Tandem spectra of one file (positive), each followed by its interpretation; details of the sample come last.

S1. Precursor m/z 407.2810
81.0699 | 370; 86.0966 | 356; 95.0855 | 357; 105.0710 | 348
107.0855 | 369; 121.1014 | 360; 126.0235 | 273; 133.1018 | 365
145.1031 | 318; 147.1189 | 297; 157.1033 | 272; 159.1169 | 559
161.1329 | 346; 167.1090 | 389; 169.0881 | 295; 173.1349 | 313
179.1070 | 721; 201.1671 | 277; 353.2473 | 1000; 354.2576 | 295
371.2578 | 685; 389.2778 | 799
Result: Fragments with one fitting formula: 161.1329 C12H17+, 159.1169 C12H15+, 133.1018 C10H13+, 121.1014 C9H13+, 107.0855 C8H11+, 105.0710 C8H9+, 95.0855 C7H11+, 86.0966 C5H12N+, 81.0699 C6H9+. No formula scored well. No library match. Eluted at 202 s.

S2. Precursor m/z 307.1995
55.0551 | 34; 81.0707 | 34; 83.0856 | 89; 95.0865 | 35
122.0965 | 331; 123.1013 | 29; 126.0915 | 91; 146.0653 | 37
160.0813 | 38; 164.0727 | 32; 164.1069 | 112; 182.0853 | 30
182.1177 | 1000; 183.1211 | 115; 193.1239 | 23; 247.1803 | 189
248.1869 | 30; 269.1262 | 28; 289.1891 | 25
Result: Ion formula probably C17H27N2O3+. (p = 0.51). Eluted at 215 s.
Assigned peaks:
- m/z 247.1803 C15H23N2O+ loss of C2H4O2
- m/z 182.1177 C10H16NO2+
- m/z 164.1069 C10H14NO+
- m/z 126.0915 C7H12NO+
- m/z 122.0965 C8H12N+
- m/z 83.0856 C6H11+

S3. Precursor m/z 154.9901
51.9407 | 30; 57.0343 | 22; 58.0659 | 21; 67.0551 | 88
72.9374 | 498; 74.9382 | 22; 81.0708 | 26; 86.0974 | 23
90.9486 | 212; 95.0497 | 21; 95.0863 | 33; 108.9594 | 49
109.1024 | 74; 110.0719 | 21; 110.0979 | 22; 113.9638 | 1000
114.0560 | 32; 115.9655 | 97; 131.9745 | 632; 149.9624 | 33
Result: Reads as inorganic or metal-containing ion. (p = 0.80). Eluted at 213 s.

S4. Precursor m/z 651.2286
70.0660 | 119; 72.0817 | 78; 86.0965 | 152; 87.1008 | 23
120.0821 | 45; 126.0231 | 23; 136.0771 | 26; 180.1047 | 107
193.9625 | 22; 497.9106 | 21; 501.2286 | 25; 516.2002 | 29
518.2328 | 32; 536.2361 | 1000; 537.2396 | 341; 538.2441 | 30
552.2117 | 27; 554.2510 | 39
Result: Fragments with one fitting formula: 86.0965 C5H12N+, 72.0817 C4H10N+, 70.0660 C4H8N+. No formula scored well. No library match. Eluted at 205 s.

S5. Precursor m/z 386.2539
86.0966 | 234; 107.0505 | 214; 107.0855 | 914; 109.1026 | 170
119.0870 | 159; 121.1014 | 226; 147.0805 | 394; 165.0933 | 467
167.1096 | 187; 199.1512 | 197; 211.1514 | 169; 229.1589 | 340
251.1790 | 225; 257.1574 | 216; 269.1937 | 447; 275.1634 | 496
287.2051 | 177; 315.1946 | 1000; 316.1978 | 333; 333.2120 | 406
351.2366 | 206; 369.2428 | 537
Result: Ion formula probably C20H36NO6+. This scan alone may not settle the call. Eluted at 190 s.

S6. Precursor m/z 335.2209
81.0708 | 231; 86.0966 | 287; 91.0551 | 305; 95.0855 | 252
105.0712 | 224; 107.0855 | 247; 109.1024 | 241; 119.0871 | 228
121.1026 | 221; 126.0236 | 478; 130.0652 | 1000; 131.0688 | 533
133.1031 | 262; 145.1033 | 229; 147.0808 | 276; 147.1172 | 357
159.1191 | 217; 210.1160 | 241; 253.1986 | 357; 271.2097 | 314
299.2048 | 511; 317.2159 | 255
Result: Fragments with one fitting formula: 147.1172 C11H15+, 130.0652 C9H8N+, 107.0855 C8H11+, 95.0855 C7H11+, 91.0551 C7H7+, 86.0966 C5H12N+, 81.0708 C6H9+. No formula scored well. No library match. Eluted at 182 s.

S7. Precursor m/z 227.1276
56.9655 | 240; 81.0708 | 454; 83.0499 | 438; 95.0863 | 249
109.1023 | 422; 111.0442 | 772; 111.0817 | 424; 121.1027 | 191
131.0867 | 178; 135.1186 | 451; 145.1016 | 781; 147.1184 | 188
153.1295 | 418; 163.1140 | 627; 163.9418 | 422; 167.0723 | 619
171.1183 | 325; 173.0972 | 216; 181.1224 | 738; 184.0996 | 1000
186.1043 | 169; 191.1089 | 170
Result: Losses from the precursor: CH2O2 to 181.1224, 3 H2O to 173.0972, C5H8O4 to 95.0863, C6H10O4 to 81.0708. Fragments with one fitting formula: 95.0863 C7H11+, 83.0499 C5H7O+, 81.0708 C6H9+. No formula scored well. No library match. Eluted at 186 s.

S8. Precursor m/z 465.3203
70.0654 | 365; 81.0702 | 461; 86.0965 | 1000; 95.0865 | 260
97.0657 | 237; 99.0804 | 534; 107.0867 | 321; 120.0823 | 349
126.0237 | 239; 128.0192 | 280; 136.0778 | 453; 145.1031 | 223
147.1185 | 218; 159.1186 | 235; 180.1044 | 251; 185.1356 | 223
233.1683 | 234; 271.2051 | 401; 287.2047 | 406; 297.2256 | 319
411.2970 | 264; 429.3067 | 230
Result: Fragments with one fitting formula: 97.0657 C6H9O+, 95.0865 C7H11+, 86.0965 C5H12N+, 81.0702 C6H9+, 70.0654 C4H8N+. No formula scored well. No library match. Eluted at 192 s.

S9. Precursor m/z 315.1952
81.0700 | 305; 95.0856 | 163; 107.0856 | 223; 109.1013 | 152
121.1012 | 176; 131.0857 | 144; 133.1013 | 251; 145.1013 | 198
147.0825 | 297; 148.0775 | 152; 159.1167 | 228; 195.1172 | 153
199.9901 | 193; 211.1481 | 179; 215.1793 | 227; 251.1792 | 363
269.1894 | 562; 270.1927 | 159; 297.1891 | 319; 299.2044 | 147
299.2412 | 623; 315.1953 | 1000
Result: The ion is C20H27O3+. Class: Prenol lipids. (p = 1.00). Eluted at 193 s.
Ranked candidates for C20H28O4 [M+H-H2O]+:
- CC(C)(O)c1ccc2c(c1)C(O)CC1C(C)(C(=O)O)CCCC21C: 16%
- other: 84%
Assigned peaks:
- m/z 315.1953 precursor
- m/z 269.1894 C19H25O+ loss of CH2O2
- m/z 251.1792 C19H23+ loss of CH2O2 + H2O
- m/z 215.1793 C16H23+
- m/z 211.1481 C16H19+
- m/z 195.1172 C15H15+
- m/z 159.1167 C12H15+
- m/z 145.1013 C11H13+
- m/z 133.1013 C10H13+
- m/z 131.0857 C10H11+
- m/z 121.1012 C9H13+
- m/z 109.1013 C8H13+
- m/z 107.0856 C8H11+
- m/z 95.0856 C7H11+
- m/z 81.0700 C6H9+

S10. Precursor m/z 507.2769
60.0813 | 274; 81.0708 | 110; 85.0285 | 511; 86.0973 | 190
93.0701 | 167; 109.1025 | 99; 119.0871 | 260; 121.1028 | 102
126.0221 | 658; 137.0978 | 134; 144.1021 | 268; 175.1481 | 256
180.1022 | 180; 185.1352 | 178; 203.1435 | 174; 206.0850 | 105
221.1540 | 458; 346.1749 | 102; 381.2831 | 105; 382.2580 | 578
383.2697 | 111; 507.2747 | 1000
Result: Likely formula C23H42N2O8S ([M+H]+, ion C23H43N2O8S+). (p = 0.77). Eluted at 192 s.
Ranked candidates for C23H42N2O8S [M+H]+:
- C[N+](C)(C)CC(CC(=O)[O-])OC(=O)CCCCCCCC=CCCCC(=O)NCCS(=O)(=O)O (in silico): 11%
- other: 89%
Assigned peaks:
- m/z 507.2747 precursor
- m/z 382.2580 C21H36NO5+
- m/z 381.2831 C19H41O7+
- m/z 346.1749 C15H26N2O7+•
- m/z 221.1540 C14H21O2+
- m/z 206.0850 C8H16NO3S+
- m/z 203.1435 C14H19O+
- m/z 185.1352 C11H21S+
- m/z 180.1022 C10H14NO2+
- m/z 175.1481 C13H19+
- m/z 144.1021 C7H14NO2+
- m/z 126.0221 C2H8NO3S+
- m/z 93.0701 C7H9+
- m/z 86.0973 C5H12N+
- m/z 85.0285 C4H5O2+
- m/z 81.0708 C6H9+
- m/z 60.0813 C3H10N+

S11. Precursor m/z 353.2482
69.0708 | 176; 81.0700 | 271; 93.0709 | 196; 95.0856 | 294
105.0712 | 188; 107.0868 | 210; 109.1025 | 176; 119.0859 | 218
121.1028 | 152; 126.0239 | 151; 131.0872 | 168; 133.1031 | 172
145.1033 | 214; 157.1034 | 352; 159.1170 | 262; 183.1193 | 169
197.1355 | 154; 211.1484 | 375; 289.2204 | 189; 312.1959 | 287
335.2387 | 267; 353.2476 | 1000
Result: Losses from the precursor: H2O to 335.2387. Fragments with one fitting formula: 159.1170 C12H15+, 119.0859 C9H11+, 95.0856 C7H11+, 93.0709 C7H9+, 81.0700 C6H9+, 69.0708 C5H9+. No formula scored well. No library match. Eluted at 207 s.

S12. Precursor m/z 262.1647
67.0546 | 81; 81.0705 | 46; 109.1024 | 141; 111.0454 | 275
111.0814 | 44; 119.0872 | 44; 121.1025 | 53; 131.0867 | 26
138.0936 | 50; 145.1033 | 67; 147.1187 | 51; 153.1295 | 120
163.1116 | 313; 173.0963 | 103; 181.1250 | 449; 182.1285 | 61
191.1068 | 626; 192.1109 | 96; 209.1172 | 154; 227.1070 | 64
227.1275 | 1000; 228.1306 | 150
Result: Ion formula probably C12H24NO5+. This ion alone may not settle the call. (p = 0.62). Eluted at 185 s.
Assigned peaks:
- m/z 227.1275 C12H19O4+ loss of H2O + NH3
- m/z 209.1172 C12H17O3+ loss of 2 H2O + NH3
- m/z 191.1068 C12H15O2+ loss of H9NO3
- m/z 173.0963 C12H13O+ loss of H11NO4
- m/z 163.1116 C11H15O+ loss of CH9NO4
- m/z 111.0814 C7H11O+
- m/z 81.0705 C6H9+
- m/z 67.0546 C5H7+

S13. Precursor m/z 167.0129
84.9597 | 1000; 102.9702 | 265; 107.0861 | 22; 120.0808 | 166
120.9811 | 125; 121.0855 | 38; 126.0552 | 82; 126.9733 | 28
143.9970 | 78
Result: Reads as calcium adduct ion (CaC5H7N2O2+). This scan alone may not settle the call. (p = 0.84). Eluted at 211 s.

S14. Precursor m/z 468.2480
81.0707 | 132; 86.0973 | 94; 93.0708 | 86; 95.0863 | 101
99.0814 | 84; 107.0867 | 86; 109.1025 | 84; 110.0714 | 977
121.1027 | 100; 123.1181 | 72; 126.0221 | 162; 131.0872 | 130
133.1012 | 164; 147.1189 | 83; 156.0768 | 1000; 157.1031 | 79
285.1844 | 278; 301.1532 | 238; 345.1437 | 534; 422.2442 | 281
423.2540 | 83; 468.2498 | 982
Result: Ion formula probably C26H34N3O5+. (p = 0.71). Eluted at 205 s.
Assigned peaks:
- m/z 468.2498 precursor
- m/z 422.2442 C25H32N3O3+ loss of CH2O2
- m/z 345.1437 C18H21N2O5+
- m/z 301.1532 C17H21N2O3+
- m/z 285.1844 C19H25O2+
- m/z 156.0768 C6H10N3O2+
- m/z 133.1012 C10H13+
- m/z 110.0714 C5H8N3+
- m/z 99.0814 C6H11O+
- m/z 95.0863 C7H11+
- m/z 93.0708 C7H9+
- m/z 86.0973 C5H12N+
- m/z 81.0707 C6H9+

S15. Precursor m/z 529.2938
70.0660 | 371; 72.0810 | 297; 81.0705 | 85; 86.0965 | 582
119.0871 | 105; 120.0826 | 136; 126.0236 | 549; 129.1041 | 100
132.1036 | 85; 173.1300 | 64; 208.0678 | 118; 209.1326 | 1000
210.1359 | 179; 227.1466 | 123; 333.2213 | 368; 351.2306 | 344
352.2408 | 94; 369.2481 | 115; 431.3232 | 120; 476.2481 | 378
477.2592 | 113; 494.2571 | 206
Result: Likely formula C26H41NO7S ([M+NH4]+, ion C26H45N2O7S+). Class: Steroids and steroid derivatives. (p = 0.75). Eluted at 179 s.
Assigned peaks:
- m/z 494.2571 C26H40NO6S+ loss of H2O + NH3
- m/z 476.2481 C26H38NO5S+ loss of 2 H2O + NH3
- m/z 227.1466 C13H23OS+
- m/z 86.0965 C5H12N+
- m/z 81.0705 C6H9+
- m/z 72.0810 C4H10N+
- m/z 70.0660 C4H8N+

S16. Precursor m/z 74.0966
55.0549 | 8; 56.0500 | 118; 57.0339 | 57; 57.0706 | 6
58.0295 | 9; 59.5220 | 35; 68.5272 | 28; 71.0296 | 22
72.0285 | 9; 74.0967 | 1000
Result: Ion formula probably C4H12N+. Eluted at 207 s.

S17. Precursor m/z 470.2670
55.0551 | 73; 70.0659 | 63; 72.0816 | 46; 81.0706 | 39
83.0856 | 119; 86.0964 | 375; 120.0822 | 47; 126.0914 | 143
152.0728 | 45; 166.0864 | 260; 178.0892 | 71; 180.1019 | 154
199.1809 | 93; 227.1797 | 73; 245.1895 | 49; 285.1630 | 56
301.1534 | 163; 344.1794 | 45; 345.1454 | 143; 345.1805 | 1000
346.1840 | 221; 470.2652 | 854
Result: Fragments with one fitting formula: 86.0964 C5H12N+, 83.0856 C6H11+, 70.0659 C4H8N+, 55.0551 C4H7+. No formula scored well. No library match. Eluted at 189 s.

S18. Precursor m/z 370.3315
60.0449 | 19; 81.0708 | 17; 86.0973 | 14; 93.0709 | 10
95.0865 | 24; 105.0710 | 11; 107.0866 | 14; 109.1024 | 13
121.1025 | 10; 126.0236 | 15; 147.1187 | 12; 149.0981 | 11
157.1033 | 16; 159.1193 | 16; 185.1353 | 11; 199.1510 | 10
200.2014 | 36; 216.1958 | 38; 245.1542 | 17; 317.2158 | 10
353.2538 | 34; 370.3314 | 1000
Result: The ion is C22H44NO3+. This scan alone may not settle the call. Eluted at 199 s.

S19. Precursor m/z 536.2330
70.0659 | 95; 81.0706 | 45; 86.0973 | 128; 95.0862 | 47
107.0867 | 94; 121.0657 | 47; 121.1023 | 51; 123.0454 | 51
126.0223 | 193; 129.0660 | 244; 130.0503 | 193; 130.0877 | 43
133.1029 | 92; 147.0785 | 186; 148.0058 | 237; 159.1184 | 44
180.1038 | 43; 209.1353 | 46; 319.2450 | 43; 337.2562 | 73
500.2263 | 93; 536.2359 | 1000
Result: Fragments with one fitting formula: 130.0503 C5H8NO3+, 121.1023 C9H13+, 121.0657 C8H9O+, 95.0862 C7H11+, 86.0973 C5H12N+, 81.0706 C6H9+, 70.0659 C4H8N+. No formula scored well. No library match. Eluted at 206 s.

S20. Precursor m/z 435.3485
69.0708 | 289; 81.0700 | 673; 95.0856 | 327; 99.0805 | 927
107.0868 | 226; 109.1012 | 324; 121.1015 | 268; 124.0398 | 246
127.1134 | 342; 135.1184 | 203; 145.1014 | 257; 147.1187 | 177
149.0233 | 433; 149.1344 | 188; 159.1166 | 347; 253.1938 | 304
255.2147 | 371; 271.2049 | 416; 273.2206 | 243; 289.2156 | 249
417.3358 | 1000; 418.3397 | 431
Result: Likely formula C27H46O4 ([M+H]+, ion C27H47O4+). Class: Steroids and steroid derivatives. (p = 0.82). Eluted at 214 s.
Assigned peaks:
- m/z 417.3358 C27H45O3+ loss of H2O
- m/z 289.2156 C19H29O2+
- m/z 273.2206 C19H29O+
- m/z 159.1166 C12H15+
- m/z 149.0233 C8H5O3+
- m/z 145.1014 C11H13+
- m/z 121.1015 C9H13+
- m/z 109.1012 C8H13+
- m/z 99.0805 C6H11O+
- m/z 95.0856 C7H11+
- m/z 81.0700 C6H9+
- m/z 69.0708 C5H9+

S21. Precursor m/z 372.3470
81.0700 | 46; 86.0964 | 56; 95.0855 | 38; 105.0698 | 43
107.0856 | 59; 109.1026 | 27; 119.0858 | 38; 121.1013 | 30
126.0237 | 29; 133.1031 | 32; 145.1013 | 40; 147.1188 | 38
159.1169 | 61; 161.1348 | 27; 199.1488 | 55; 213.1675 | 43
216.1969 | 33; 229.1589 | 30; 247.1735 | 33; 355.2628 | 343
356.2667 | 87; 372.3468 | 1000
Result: Ion formula probably C22H46NO3+. This scan alone may not settle the call. Eluted at 197 s.

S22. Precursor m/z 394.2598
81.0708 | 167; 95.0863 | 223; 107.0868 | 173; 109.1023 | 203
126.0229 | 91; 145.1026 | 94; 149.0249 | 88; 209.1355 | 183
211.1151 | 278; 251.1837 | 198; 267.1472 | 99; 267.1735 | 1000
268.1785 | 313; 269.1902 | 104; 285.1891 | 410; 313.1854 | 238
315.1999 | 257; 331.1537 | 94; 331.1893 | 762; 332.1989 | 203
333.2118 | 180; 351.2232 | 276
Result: Likely formula C22H32O5 ([M+NH4]+, ion C22H36NO5+). This scan alone may not settle the call. (p = 0.79). Eluted at 212 s.
Assigned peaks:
- m/z 332.1989 C20H28O4+•
- m/z 331.1893 C20H27O4+ loss of C2H9NO
- m/z 269.1902 C19H25O+
- m/z 267.1735 C19H23O+
- m/z 109.1023 C8H13+
- m/z 95.0863 C7H11+
- m/z 81.0708 C6H9+

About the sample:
Organism: Mus musculus
Instrument: Q-Exactive
Preparation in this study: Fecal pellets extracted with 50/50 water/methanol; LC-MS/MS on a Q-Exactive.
Cage: 1
Latitude and longitude as deposited: 32.84 N, 117.26 W
Material: feces
Dose: 8 weeks
Setting: In chamber
Time: collection 4
Genotype: LDLR knockout
Extract: 50/50 water/methanol
Medium: high-fat diet
Treatment: intermittent hypoxia (IHH)
Dataset: Mouse Fecal Metabolites
